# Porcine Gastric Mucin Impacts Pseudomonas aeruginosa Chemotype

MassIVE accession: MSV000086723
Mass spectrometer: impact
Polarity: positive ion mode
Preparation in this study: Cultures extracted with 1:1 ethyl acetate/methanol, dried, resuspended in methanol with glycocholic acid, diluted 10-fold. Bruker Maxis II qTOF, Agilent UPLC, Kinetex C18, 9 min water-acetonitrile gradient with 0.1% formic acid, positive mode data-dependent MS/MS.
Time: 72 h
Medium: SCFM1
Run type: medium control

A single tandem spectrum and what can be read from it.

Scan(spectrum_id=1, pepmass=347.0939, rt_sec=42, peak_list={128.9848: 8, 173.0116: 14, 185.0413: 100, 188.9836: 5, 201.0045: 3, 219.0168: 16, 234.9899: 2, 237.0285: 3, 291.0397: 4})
Neutral losses: C6H10O5 to 185.0413. Best ion formula, uncertain: C12H20NaO10+. Estimated probability 0.59.
